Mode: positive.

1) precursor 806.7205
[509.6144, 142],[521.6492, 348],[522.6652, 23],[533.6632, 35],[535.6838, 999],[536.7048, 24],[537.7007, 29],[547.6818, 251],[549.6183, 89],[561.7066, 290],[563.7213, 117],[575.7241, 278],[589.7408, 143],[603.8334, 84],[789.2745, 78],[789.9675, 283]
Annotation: Composition C50H96NO6+; not identified further. This scan alone may not settle the call. It comes off at 69.4 min.

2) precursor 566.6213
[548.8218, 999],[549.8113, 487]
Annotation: Reads as inorganic or metal-containing ion. This scan alone may not settle the call. It comes off at 69.4 min.

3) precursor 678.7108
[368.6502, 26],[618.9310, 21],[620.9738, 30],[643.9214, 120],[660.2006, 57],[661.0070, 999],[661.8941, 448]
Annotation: Reads as inorganic or metal-containing ion. It comes off at 69.3 min.

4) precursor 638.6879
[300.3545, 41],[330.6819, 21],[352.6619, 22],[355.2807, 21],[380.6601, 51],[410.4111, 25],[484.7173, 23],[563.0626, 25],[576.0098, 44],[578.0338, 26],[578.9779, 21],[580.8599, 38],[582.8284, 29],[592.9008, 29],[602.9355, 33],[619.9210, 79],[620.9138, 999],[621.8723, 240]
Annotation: Reads as inorganic or metal-containing ion. It comes off at 69.7 min.

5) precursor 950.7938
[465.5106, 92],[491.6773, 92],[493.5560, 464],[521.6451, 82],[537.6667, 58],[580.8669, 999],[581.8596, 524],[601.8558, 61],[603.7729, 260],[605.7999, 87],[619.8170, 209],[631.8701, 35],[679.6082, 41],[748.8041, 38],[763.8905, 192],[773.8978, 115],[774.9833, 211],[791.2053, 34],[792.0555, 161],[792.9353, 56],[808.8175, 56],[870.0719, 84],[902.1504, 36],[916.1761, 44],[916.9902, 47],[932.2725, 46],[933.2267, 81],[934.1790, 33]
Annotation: Ion formula probably C57H108NO9+. This scan alone may not settle the call. Much of the strong signal is not assigned to this ion. It comes off at 69.6 min.

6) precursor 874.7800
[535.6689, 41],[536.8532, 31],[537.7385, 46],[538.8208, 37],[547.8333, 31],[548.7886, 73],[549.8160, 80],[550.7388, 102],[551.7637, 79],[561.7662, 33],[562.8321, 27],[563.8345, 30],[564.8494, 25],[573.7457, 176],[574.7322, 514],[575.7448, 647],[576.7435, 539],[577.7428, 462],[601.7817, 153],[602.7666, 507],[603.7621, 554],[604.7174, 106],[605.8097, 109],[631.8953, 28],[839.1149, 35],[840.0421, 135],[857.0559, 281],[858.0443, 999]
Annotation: Composition C55H104NO6+; not identified further. This scan alone may not settle the call. It comes off at 70.0 min.

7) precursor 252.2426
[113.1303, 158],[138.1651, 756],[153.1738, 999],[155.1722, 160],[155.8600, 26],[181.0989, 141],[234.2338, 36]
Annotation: Composition C15H30N3+; not identified further. This scan alone may not settle the call. Much of the strong signal is not assigned to this ion. It comes off at 69.4 min.

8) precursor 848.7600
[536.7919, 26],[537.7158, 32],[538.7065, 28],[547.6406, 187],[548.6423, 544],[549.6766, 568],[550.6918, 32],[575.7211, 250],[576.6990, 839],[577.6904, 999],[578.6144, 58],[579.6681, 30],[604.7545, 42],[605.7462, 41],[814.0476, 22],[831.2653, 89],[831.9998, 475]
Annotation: Ion formula probably C53H100NO6+. The selected precursor is its M+2 isotope peak. It comes off at 69.9 min.

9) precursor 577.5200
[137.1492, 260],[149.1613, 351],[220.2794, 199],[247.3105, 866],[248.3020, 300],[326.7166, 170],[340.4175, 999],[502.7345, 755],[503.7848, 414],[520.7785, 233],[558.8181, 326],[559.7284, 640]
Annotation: Composition C37H69O4+; not identified further. This scan alone may not settle the call. It comes off at 69.9 min.

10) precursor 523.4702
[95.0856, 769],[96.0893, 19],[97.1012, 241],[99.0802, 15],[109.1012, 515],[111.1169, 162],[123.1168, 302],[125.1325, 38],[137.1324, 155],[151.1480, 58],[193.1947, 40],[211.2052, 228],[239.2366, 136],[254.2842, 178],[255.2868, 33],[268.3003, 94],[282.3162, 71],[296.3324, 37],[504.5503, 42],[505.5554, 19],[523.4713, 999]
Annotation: Ion formula probably C33H63O4+. It comes off at 69.8 min.
Peak assignments: 95.0856 C7H11+; 97.1012 C7H13+; 109.1012 C8H13+; 111.1169 C8H15+; 123.1168 C9H15+; 125.1325 C9H17+; 137.1324 C10H17+; 151.1480 C11H19+; 193.1947 C14H25+; 211.2052 C14H27O+; 239.2366 C16H31O+; 523.4713 C33H63O4+ (precursor)

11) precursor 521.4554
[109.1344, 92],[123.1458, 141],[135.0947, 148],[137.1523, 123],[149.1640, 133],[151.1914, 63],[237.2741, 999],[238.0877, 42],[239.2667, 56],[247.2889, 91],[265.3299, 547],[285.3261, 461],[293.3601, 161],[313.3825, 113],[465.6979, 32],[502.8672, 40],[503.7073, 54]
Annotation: Composition C33H61O4+; not identified further. This scan alone may not settle the call. It comes off at 69.9 min.

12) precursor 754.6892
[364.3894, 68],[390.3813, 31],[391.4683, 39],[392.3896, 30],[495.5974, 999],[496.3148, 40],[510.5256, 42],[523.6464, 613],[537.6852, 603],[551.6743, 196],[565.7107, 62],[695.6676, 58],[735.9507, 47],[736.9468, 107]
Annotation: Ion formula probably C46H92NO6+. It comes off at 69.3 min.

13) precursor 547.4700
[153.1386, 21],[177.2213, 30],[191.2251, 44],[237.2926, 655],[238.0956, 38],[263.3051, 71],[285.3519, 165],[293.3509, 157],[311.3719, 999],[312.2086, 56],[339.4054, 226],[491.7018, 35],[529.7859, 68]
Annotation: Composition C35H63O4+; not identified further. This scan alone may not settle the call. It comes off at 70.0 min.

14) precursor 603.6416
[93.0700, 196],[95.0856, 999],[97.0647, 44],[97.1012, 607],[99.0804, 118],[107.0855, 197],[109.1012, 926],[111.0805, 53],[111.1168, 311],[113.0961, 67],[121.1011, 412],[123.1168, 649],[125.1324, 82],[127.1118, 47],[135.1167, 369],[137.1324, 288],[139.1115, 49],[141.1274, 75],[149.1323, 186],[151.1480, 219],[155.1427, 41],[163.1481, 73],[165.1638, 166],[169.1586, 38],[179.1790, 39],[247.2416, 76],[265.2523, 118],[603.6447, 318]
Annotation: Ion formula probably C42H83O+. This scan alone may not settle the call. It comes off at 69.4 min.
Peak assignments: 93.0700 C7H9+; 95.0856 C7H11+; 97.0647 C6H9O+; 97.1012 C7H13+; 99.0804 C6H11O+; 107.0855 C8H11+; 109.1012 C8H13+; 111.0805 C7H11O+; 111.1168 C8H15+; 113.0961 C7H13O+; 121.1011 C9H13+; 123.1168 C9H15+; 125.1324 C9H17+; 127.1118 C8H15O+; 135.1167 C10H15+; 137.1324 C10H17+; 139.1115 C9H15O+; 141.1274 C9H17O+; 149.1323 C11H17+; 151.1480 C11H19+; 155.1427 C10H19O+; 163.1481 C12H19+; 165.1638 C12H21+; 247.2416 C18H31+; 265.2523 C18H33O+; 603.6447 C42H83O+ (precursor)

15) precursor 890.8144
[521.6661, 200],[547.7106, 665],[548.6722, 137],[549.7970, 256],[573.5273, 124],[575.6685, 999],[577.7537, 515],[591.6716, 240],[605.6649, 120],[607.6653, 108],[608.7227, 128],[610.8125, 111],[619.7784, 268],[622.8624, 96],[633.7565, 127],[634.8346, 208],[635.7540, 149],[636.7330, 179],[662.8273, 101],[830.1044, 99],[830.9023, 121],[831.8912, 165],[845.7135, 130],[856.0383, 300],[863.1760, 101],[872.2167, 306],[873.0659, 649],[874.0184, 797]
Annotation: Ion formula probably C56H108NO6+. It comes off at 70.0 min.

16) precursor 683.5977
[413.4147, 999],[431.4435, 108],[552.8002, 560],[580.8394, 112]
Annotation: Ion formula probably C42H83O4S+. This scan alone may not settle the call. It comes off at 69.8 min.

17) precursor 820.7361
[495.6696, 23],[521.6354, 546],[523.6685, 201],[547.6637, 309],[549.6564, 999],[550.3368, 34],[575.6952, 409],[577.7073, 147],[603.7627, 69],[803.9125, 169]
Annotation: Composition C51H98NO6+; not identified further. This scan alone may not settle the call. It comes off at 70.0 min.

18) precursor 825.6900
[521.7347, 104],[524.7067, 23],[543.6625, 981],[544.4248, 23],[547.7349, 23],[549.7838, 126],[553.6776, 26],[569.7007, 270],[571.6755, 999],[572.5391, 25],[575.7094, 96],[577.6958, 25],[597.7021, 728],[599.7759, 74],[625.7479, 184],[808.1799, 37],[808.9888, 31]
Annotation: Ion formula probably C51H94NaO6+. This scan alone may not settle the call. It comes off at 69.9 min.

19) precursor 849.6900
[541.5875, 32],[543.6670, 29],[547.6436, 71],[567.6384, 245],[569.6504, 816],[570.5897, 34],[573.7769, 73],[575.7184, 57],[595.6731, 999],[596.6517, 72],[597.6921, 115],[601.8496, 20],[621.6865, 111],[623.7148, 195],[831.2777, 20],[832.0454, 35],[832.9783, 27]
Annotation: Ion formula probably C53H94NaO6+. This scan alone may not settle the call. It comes off at 69.4 min.

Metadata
Species: Homo sapiens
MS platform: LTQ Orbitrap Velos
Time: 12 h
Treatment: icMERS-CoV infection
Material: primary human airway epithelial cells
Method: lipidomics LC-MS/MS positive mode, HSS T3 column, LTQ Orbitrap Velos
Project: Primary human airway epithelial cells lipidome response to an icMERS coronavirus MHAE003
